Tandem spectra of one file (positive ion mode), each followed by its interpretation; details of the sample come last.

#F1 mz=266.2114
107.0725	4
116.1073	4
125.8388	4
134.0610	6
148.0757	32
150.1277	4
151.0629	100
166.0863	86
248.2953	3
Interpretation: Best ion formula, uncertain: C16H28NO2+. Retention time: 10.2 min.

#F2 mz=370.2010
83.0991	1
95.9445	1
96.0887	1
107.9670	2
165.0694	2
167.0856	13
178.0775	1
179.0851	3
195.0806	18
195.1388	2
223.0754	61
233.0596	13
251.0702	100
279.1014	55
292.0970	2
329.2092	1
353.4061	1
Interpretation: Best ion formula, uncertain: C22H28NO4+. Much of the strong signal is not assigned to this ion. Retention time: 10.2 min.

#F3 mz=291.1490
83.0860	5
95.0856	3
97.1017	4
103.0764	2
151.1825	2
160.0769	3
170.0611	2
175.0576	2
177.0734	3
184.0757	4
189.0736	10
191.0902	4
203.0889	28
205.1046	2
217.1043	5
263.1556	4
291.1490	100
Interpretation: Losses from the precursor: CO to 263.1556. Retention time: 10.3 min.

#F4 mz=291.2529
83.0861	7	C6H11+
85.1018	27	C6H13+
88.1023	2
89.0603	100
95.0860	6	C7H11+
99.0808	2
107.0707	7	C4H11O3+
130.0864	4
133.0861	24
149.0424	3
151.0965	35	C6H15O4+
161.0421	3
161.0634	6
175.0577	8
179.0740	6
189.0730	12
203.0891	15
217.1052	8
231.1199	3
Interpretation: Tentatively 2-[2-(2-decoxyethoxy)ethoxy]ethanol, CCCCCCCCCCOCCOCCOCCO or a related isomer (C16H34O4, [M+H]+). Likely class: Organooxygen compounds. Confidence 0.54. Retention time: 10.4 min.
Chance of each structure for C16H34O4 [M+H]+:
- 2-[2-(2-decoxyethoxy)ethoxy]ethanol, CCCCCCCCCCOCCOCCOCCO (0.54)
- 2-[2-[2-(8-methylnonoxy)ethoxy]ethoxy]ethanol, CC(C)CCCCCCCOCCOCCOCCO (0.07)
- 2-[2-[2-(3-methylnonoxy)ethoxy]ethoxy]ethanol, CCCCCCC(C)CCOCCOCCOCCO (0.03)
- 2-[2-[2-(7-methylnonoxy)ethoxy]ethoxy]ethanol, CCC(C)CCCCCCOCCOCCOCCO (0.03)
- something else (0.33)

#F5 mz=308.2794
83.0862	2
85.1018	26	C6H13+
89.0603	100
107.0708	8	C4H11O3+
130.0865	3
133.0861	33
151.0966	73	C6H15O4+
185.1905	1
198.2314	1
226.1072	1
229.2165	2
291.2530	26	C16H35O4+ (loss of NH3)
Interpretation: Tentatively 2-[2-(2-decoxyethoxy)ethoxy]ethanol, CCCCCCCCCCOCCOCCOCCO or a related isomer (C16H34O4, [M+NH4]+). Confidence 0.56. Retention time: 10.4 min.
Chance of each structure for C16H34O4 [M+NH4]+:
- 2-[2-(2-decoxyethoxy)ethoxy]ethanol, CCCCCCCCCCOCCOCCOCCO (0.56)
- 2-[2-[2-(8-methylnonoxy)ethoxy]ethoxy]ethanol, CC(C)CCCCCCCOCCOCCOCCO (0.11)
- something else (0.33)

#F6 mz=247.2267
80.8995	1
85.1018	46	C6H13+
89.0603	100
99.1176	2
106.9668	1
107.0707	68	C4H11O3+
124.0873	8
130.0867	4
Interpretation: Tentatively 2-(2-decoxyethoxy)ethanol, CCCCCCCCCCOCCOCCO or a related isomer (C14H30O3, [M+H]+). Confidence 0.61. Retention time: 10.4 min.
Chance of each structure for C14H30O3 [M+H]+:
- 2-(2-decoxyethoxy)ethanol, CCCCCCCCCCOCCOCCO (0.61)
- 2-[2-(8-methylnonoxy)ethoxy]ethanol, CC(C)CCCCCCCOCCOCCO (0.05)
- something else (0.34)

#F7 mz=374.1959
87.9774	1
88.0763	2
95.0856	1
102.0920	1
105.0339	30	C7H5O+
109.1014	1
113.0601	1
123.1170	1
135.1174	1
163.0754	100	C10H11O2+
177.1640	3
181.1581	1
187.1483	1
233.1530	1
265.1819	1
293.1750	2
312.3255	9
Interpretation: C21H28NO5+; most likely C21H24O5 as [M+NH4]+. No structure assigned. Likely class: Benzene and substituted derivatives. Confidence 0.86. Retention time: 10.4 min.
Chance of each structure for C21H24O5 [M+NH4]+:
- CC(COC(C)C(C)OC(=O)c1ccccc1)OC(=O)c1ccccc1 (in silico) (0.16)
- something else (0.84)

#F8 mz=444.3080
83.0860	13	C6H11+
98.9844	7	H4O4P+
101.0965	30	C6H13O+
125.0003	4	C2H6O4P+
143.0106	9	C2H8O5P+
199.0730	100	C6H16O5P+
299.1617	87	C12H28O6P+
399.2512	51	C18H40O7P+ (loss of C2H7N)
Interpretation: C20H47NO7P+; most likely C20H43O7P as [M+NH4]+. No structure assigned. Confidence 0.85. Retention time: 10.5 min.
Chance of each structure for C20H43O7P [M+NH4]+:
- CCCCCCOCCOP(=O)(OCCOCCCC)OCCOCCCC (in silico) (0.10)
- something else (0.90)

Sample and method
Source given for the study: environmental samples
Instrument: Q Exactive
Preparation in this study: Solid-phase extraction (PPL) of seawater DOM; 2D-LC with first-dimension fractionation, then reversed-phase LC-MS/MS on Q Exactive, acidic and basic conditions.
Setting: surface seawater, pier
Method: acidic mobile phase
Material: seawater dissolved organic matter
Data set: 2D-DOM I
MassIVE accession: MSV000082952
